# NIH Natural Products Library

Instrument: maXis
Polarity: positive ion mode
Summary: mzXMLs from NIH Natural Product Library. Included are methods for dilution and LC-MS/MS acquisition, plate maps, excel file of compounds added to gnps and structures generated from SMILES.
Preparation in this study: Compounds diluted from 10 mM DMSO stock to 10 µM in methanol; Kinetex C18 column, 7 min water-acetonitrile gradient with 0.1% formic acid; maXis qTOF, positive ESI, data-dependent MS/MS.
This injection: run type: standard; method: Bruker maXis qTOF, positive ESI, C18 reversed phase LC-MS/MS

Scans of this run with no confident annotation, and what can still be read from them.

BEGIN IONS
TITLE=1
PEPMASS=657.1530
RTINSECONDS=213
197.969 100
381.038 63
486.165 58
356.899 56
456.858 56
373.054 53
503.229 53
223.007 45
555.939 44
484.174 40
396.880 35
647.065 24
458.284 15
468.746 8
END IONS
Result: No confident formula. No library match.

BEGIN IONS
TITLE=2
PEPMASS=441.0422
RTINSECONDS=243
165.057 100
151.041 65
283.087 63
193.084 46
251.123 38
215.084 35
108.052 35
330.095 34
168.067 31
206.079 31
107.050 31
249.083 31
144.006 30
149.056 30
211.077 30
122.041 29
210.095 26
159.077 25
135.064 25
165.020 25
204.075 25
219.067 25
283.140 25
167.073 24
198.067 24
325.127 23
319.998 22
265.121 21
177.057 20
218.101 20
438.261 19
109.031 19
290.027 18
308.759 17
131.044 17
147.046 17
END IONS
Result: Ranked ion formulas (unconfirmed): C17H17N2O8S2+ (95% of fragment height). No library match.

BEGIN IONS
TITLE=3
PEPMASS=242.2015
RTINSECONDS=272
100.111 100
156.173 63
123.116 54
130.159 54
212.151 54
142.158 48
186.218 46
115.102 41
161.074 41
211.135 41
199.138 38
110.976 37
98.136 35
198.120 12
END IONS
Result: No confident formula. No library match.

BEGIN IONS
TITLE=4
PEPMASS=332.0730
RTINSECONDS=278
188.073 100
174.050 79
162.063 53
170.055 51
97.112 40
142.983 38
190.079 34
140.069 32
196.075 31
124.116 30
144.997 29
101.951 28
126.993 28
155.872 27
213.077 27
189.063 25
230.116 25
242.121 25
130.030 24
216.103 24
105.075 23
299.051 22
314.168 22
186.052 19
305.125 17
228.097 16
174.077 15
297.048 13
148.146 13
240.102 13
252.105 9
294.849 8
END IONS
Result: Ranked ion formulas (unconfirmed): C12H18N3O4S2+ (77% of fragment height). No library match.

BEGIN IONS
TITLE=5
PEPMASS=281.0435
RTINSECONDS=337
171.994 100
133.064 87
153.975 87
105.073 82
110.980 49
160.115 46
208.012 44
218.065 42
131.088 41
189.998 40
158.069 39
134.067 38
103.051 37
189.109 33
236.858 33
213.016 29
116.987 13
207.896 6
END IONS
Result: No confident formula. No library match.

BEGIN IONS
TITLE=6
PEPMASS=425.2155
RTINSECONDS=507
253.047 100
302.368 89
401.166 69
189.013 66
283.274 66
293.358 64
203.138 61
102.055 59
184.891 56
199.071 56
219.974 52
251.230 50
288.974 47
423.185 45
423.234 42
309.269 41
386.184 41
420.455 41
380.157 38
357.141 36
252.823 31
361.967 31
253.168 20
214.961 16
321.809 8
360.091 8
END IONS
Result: Precursor loses C2H7N to 380.157. By mass alone: 102.055 C4H8NO2+. No confident formula. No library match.

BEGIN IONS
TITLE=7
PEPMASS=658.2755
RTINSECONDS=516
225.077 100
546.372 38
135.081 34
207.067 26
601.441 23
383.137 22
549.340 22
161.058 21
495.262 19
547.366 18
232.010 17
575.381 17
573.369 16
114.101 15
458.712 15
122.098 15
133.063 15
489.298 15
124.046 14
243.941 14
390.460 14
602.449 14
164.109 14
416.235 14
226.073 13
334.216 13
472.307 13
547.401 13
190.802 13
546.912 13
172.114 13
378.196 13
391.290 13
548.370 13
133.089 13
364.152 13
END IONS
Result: By mass alone: 122.098 C8H12N+, 114.101 C5H12N3+. No confident formula. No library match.

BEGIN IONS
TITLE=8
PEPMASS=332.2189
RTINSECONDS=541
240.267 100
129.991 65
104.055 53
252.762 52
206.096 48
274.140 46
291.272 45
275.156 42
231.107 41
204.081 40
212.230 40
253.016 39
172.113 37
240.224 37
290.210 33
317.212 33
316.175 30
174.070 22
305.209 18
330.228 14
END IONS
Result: Precursor loses HCN to 305.209, C2H2O to 290.210. No confident formula. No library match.
